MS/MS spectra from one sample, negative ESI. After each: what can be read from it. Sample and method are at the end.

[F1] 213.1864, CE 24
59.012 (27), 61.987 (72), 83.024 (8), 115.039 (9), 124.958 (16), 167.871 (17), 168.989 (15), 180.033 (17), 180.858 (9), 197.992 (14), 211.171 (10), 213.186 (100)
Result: Unknown. The spectrum may be mixed. Elutes at 13.7 min.

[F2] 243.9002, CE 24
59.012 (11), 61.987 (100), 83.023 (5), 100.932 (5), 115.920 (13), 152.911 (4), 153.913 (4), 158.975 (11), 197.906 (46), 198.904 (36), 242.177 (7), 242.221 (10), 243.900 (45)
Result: Reads as inorganic or metal-containing ion. Estimated probability 0.80. Elutes at 13.7 min.

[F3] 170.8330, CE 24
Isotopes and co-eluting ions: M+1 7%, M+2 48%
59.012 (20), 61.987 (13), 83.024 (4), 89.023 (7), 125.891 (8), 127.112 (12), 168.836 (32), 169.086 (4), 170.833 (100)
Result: No annotation. Elutes at 13.7 min.

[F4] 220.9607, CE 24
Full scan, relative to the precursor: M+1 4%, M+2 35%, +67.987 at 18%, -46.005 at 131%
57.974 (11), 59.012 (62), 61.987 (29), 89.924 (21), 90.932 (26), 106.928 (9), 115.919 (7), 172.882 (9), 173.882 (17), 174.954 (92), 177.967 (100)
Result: Reads as inorganic or metal-containing ion. Estimated probability 0.80. Elutes at 13.7 min.

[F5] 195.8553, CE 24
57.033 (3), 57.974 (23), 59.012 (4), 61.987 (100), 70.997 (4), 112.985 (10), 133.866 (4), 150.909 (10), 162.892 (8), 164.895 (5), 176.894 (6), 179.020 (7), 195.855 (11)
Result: Reads as inorganic or metal-containing ion. Estimated probability 0.80. Elutes at 13.7 min.

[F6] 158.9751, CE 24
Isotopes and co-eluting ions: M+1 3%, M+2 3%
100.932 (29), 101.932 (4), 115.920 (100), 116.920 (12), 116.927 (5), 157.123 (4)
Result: Reads as inorganic or metal-containing ion. Estimated probability 0.80. Elutes at 13.7 min.

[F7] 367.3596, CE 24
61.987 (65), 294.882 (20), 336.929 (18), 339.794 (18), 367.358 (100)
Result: Tentative composition C24H47O2-. Much of the strong signal is not assigned to this ion. The spectrum may be mixed. Elutes at 13.7 min.

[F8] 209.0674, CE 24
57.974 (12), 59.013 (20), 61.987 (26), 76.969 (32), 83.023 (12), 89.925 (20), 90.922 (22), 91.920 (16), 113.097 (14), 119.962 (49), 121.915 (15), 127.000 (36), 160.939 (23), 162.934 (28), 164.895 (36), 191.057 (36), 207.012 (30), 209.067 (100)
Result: Neutral losses: H2O to 191.057. The spectrum may be mixed. Elutes at 13.7 min.

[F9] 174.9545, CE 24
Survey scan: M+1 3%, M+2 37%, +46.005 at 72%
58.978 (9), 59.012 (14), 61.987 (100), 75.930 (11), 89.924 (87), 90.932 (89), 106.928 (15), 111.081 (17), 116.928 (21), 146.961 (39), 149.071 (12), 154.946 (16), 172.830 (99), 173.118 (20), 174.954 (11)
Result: Reads as inorganic or metal-containing ion. Estimated probability 0.80. Elutes at 13.7 min.

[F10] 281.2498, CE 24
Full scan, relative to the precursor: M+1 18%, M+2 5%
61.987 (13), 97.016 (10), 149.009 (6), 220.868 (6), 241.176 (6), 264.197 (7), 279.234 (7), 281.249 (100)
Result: Ion formula C18H33O2-; adduct and structure open. A better scan would help confirm this. Elutes at 13.7 min.

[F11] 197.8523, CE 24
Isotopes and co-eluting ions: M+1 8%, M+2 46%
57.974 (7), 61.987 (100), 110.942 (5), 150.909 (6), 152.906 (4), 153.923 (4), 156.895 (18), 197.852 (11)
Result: Reads as inorganic or metal-containing ion. Estimated probability 0.80. Elutes at 13.7 min.

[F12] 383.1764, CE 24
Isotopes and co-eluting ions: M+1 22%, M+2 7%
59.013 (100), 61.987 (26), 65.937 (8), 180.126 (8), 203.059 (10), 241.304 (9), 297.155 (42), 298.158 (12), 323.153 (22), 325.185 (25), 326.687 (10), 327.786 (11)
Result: Neutral losses: C2H4O2 to 323.153. Formula candidates: C25H23N2O2- (score 0.39, explains 61%); C17H27N4O4S- (score 0.12, explains 67%). Elutes at 13.8 min.

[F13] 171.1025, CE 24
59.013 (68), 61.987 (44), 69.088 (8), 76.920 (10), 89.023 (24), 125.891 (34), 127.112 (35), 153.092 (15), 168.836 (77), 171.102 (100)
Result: Tentative composition C9H15O3-. The call may need more than this one scan. The spectrum may be mixed. Elutes at 13.8 min.

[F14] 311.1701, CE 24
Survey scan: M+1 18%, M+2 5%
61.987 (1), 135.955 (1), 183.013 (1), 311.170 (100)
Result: Tentative composition C17H27O3S-. A better scan would help confirm this. Estimated probability 0.79. Elutes at 13.8 min.
Annotated peaks: m/z 183.013 C8H7O3S- | m/z 311.170 C17H27O3S- precursor

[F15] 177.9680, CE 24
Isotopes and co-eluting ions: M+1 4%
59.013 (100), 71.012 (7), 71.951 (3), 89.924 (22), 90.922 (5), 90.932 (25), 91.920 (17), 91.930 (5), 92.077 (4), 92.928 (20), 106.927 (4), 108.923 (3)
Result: Reads as inorganic or metal-containing ion. Estimated probability 0.80. Elutes at 13.8 min.

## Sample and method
Organism or sample type: Homo sapiens
Mass spectrometer: Thermo Q Exactive Orbitrap
Genotype: IFITM3 overexpression
Material: cultured cells
Strain: K562
This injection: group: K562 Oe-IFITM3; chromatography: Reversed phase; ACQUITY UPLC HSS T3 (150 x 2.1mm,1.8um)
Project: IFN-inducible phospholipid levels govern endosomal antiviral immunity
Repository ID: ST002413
